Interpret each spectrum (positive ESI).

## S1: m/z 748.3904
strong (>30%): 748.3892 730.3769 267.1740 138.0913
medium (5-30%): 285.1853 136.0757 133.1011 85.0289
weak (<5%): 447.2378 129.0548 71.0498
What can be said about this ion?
Low-mass fragments fit 138.0913 C8H12NO+, 136.0757 C8H10NO+, 133.1011 C10H13+, 129.0548 C6H9O3+, 85.0289 C4H5O2+. Retention 6.2 min.

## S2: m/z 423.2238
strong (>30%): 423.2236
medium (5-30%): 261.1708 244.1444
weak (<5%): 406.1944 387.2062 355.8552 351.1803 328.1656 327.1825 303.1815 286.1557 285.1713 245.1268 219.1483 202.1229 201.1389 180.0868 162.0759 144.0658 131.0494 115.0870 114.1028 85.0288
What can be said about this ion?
Ion formula probably C20H31N4O6+. Confidence 0.60. Retention 6.3 min.
Peaks: 423.2236 = precursor; 328.1656 = C18H22N3O3+ loss of C2H9NO3; 327.1825 = C18H23N4O2+ loss of C2H8O4; 303.1815 = C16H23N4O2+; 286.1557 = C16H20N3O2+; 285.1713 = C16H21N4O+; 261.1708 = C14H21N4O+; 244.1444 = C14H18N3O+; 219.1483 = C13H19N2O+; 202.1229 = C13H16NO+; 201.1389 = C13H17N2+; 180.0868 = C6H14NO5+; 162.0759 = C6H12NO4+; 144.0658 = C6H10NO3+; 131.0494 = C9H7O+; 115.0870 = C5H11N2O+; 114.1028 = C5H12N3+; 85.0288 = C4H5O2+

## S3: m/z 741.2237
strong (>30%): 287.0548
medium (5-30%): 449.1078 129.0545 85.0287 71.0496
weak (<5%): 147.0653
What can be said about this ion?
[M+H]+ of C33H40O19; a weak lead is CC1OC(Oc2c(-c3ccc(O)cc3)oc3cc(OC4OC(CO)C(O)C(O)C4OC4OC(C)C(O)C(O)C4O)cc(O)c3c2=O)C(O)C(O)C1O or something close to it. Likely class: Flavonoids. Confidence 0.53. Retention 6.4 min.
Ranked candidates for C33H40O19 [M+H]+: Kaempferol-3-Glucoside-2''-Rhamnoside-7-Rhamnoside, CC1OC(Oc2cc(O)c3c(=O)c(OC4OC(CO)C(O)C(O)C4OC4OC(C)C(O)C(O)C4O)c(-c4ccc(O)cc4)oc3c2)C(O)C(O)C1O: 16%; CC1OC(Oc2cc(O)c3c(=O)c(OC4OC(C)C(O)C(O)C4OC4OC(CO)C(O)C(O)C4O)c(-c4ccc(O)cc4)oc3c2)C(O)C(O)C1O: 10%; CC1OC(Oc2c(-c3ccc(O)cc3)oc3cc(OC4OC(CO)C(O)C(O)C4OC4OC(C)C(O)C(O)C4O)cc(O)c3c2=O)C(O)C(O)C1O: 9%; CC1OC(Oc2cc(O)c3c(=O)c(OC4OC(C)C(OC5OC(CO)C(O)C(O)C5O)C(O)C4O)c(-c4ccc(O)cc4)oc3c2)C(O)C(O)C1O: 8%; none of these: 57%
Peaks: 449.1078 = C21H21O11+; 287.0548 = C15H11O6+; 147.0653 = C6H11O4+; 129.0545 = C6H9O3+; 85.0287 = C4H5O2+; 71.0496 = C4H7O+

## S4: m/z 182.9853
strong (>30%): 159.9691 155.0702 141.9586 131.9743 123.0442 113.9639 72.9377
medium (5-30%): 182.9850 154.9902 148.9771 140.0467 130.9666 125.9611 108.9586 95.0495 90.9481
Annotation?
Probably not a sample metabolite as such: iron adduct ion, FeC5H7N2O2+. Confidence 0.88. Retention 6.4 min.

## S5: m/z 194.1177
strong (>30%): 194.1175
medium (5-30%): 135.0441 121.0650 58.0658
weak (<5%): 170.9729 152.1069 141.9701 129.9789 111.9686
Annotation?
C11H16NO2+; most likely C11H15NO2 as [M+H]+. No structure assigned. Confidence 0.71. Retention 6.5 min.
Peaks: 194.1175 = precursor; 152.1069 = C9H14NO+ loss of C2H2O; 135.0441 = C8H7O2+ loss of C3H9N; 121.0650 = C8H9O+ loss of C3H7NO; 58.0658 = C3H8N+

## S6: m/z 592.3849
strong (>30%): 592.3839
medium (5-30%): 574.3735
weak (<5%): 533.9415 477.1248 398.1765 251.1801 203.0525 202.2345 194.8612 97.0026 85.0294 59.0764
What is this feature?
Ion formula probably C33H54NO8+. Confidence 0.67. Retention 6.5 min.
Ranked candidates for C33H53NO8 [M+H]+: CC1CCC2(C)N(C1)CC1C3CC4C(CC(=O)C5CC(OC6OC(O)C(O)C(O)C6O)CCC54C)C3CCC1C2(C)O: 20%; none of these: 80%
Peaks: 592.3839 = precursor; 574.3735 = C33H52NO7+ loss of H2O; 251.1801 = C19H23+; 85.0294 = C4H5O2+

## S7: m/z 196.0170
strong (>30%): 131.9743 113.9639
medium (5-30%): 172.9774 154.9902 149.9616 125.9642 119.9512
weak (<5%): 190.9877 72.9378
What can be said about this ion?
Reads as inorganic or metal-containing ion. Confidence 0.80. Retention 6.5 min.

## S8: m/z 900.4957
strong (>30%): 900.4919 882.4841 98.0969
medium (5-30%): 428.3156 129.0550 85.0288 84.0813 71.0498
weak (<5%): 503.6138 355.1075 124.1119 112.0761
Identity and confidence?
[M+H]+ of C45H73NO17; a weak lead is CC1CNC2(OC3CC4C5CC=C6CC(OC7OC(CO)C(O)C(OC8OC(CO)C(O)C(O)C8O)C7OC7OC(C)C(O)C(O)C7O)CCC6(C)C5CCC4(C)C3C2C)C(O)C1 or something close to it. Likely class: Steroids and steroid derivatives. Confidence 0.52. Retention 6.6 min.
Peaks: 900.4919 = precursor; 882.4841 = C45H72NO16+ loss of H2O; 428.3156 = C27H42NO3+; 129.0550 = C6H9O3+; 124.1119 = C8H14N+; 112.0761 = C6H10NO+; 98.0969 = C6H12N+; 85.0288 = C4H5O2+; 84.0813 = C5H10N+; 71.0498 = C4H7O+

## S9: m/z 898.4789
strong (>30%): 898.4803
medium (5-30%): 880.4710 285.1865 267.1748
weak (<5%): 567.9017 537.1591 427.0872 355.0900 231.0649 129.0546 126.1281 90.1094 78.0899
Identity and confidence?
Low-mass fragments fit 129.0546 C6H9O3+, 126.1281 C8H16N+. Retention 6.8 min.

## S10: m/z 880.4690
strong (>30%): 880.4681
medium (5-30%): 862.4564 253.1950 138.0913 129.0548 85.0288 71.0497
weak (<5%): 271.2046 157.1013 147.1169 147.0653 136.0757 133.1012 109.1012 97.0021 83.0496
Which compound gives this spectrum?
Ion formula probably C45H70NO16+. Confidence 0.64. Retention 6.8 min.
Peaks: 880.4681 = precursor; 862.4564 = C45H68NO15+ loss of H2O; 253.1950 = C19H25+; 157.1013 = C12H13+; 147.1169 = C11H15+; 147.0653 = C6H11O4+; 138.0913 = C8H12NO+; 136.0757 = C8H10NO+; 133.1012 = C10H13+; 129.0548 = C6H9O3+; 109.1012 = C8H13+; 85.0288 = C4H5O2+; 83.0496 = C5H7O+; 71.0497 = C4H7O+

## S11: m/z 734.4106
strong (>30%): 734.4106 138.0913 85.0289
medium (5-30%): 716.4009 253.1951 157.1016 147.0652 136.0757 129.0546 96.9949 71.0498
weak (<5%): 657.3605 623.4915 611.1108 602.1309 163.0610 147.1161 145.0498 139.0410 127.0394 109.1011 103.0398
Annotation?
Ion formula probably C39H60NO12+. Confidence 0.65. Retention 6.8 min.
Peaks: 734.4106 = precursor; 716.4009 = C39H58NO11+ loss of H2O; 253.1951 = C19H25+; 163.0610 = C6H11O5+; 157.1016 = C12H13+; 147.1161 = C11H15+; 147.0652 = C6H11O4+; 145.0498 = C6H9O4+; 138.0913 = C8H12NO+; 136.0757 = C8H10NO+; 129.0546 = C6H9O3+; 127.0394 = C6H7O3+; 109.1011 = C8H13+; 103.0398 = C4H7O3+; 85.0289 = C4H5O2+; 71.0498 = C4H7O+

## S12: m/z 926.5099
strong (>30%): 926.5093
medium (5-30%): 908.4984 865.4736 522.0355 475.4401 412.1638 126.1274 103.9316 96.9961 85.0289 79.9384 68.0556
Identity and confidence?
Neutral losses: H2O to 908.4984. Low-mass fragments fit 126.1274 C8H16N+, 85.0289 C4H5O2+. Retention 6.8 min.

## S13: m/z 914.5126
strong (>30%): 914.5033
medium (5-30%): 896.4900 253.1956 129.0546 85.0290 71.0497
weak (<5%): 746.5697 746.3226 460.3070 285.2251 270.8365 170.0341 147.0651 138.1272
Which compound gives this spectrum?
Low-mass fragments fit 147.0651 C6H11O4+, 129.0546 C6H9O3+. Retention 6.8 min.

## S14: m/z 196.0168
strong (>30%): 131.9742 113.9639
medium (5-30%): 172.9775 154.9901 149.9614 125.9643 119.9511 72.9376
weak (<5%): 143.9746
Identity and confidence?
Reads as inorganic or metal-containing ion. Confidence 0.80. Retention 6.9 min.

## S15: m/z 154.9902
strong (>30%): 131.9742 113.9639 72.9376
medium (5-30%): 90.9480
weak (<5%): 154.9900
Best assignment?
Reads as inorganic or metal-containing ion. Confidence 0.80. Retention 7.1 min.

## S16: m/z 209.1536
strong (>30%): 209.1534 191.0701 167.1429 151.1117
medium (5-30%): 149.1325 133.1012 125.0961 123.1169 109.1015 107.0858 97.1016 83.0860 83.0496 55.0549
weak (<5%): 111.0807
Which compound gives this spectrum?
Ion formula C13H21O2+; adduct and structure open. Confidence 1.00. Retention 7.1 min.
Peaks: 209.1534 = precursor; 167.1429 = C11H19O+ loss of C2H2O; 151.1117 = C10H15O+ loss of C3H6O; 149.1325 = C11H17+ loss of C2H4O2; 133.1012 = C10H13+ loss of C3H8O2; 125.0961 = C8H13O+ loss of C5H8O; 123.1169 = C9H15+ loss of C4H6O2; 111.0807 = C7H11O+ loss of C6H10O; 109.1015 = C8H13+; 107.0858 = C8H11+; 97.1016 = C7H13+; 83.0860 = C6H11+; 83.0496 = C5H7O+; 55.0549 = C4H7+

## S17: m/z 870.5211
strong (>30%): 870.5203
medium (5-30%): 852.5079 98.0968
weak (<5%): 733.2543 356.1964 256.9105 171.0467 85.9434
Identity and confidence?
Ion formula probably C45H76NO15+. Confidence 0.57. Retention 7.3 min.
Ranked candidates for C45H75NO15 [M+H]+: CC1CCC(C(C)C2C(O)CC3C4CC=C5CC(OC6OC(CO)C(OC7OC(C)C(O)C(O)C7O)C(O)C6OC6OC(C)C(O)C(O)C6O)CCC5(C)C4CCC32C)NC1: 34%; CC1CCC2C(C)C3C(CC4C5CCC6CC(OC7OC(CO)C(O)C(OC8OC(CO)C(O)C(O)C8O)C7OC7OC(C)C(O)C(O)C7O)CCC6(C)C5CCC43C)N2C1: 4%; none of these: 62%
Peaks: 870.5203 = precursor; 98.0968 = C6H12N+

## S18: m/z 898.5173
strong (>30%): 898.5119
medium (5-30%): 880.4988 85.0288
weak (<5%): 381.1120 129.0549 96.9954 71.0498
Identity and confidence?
Low-mass fragments fit 129.0549 C6H9O3+, 85.0288 C4H5O2+. Retention 7.4 min.

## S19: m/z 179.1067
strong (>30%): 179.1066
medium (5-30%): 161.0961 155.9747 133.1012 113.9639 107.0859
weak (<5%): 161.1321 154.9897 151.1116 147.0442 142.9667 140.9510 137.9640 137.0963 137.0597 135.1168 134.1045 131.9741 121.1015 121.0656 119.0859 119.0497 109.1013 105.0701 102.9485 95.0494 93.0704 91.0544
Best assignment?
C11H15O2+; most likely C11H14O2 as [M+H]+. No structure assigned. Confidence 0.73. Retention 7.4 min.
Peaks: 179.1066 = precursor; 161.0961 = C11H13O+ loss of H2O; 151.1116 = C10H15O+ loss of CO; 137.0963 = C9H13O+ loss of C2H2O; 137.0597 = C8H9O2+ loss of C3H6; 135.1168 = C10H15+ loss of CO2; 133.1012 = C10H13+ loss of CH2O2; 121.1015 = C9H13+ loss of C2H2O2; 121.0656 = C8H9O+ loss of C3H6O; 119.0859 = C9H11+ loss of C2H4O2; 119.0497 = C8H7O+ loss of C3H8O; 109.1013 = C8H13+ loss of C3H2O2; 107.0859 = C8H11+ loss of C3H4O2; 105.0701 = C8H9+ loss of C3H6O2; 95.0494 = C6H7O+ loss of C5H8O; 93.0704 = C7H9+ loss of C4H6O2; 91.0544 = C7H7+ loss of C4H8O2

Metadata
Organism: Solanum
Mass spectrometer: Q Exactive Plus
Preparation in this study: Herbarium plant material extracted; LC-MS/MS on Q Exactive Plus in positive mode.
Method: positive mode, Q Exactive Plus
Material: herbarium plant specimen
Study: RFA Herbarium Solanum samples 2018
Repository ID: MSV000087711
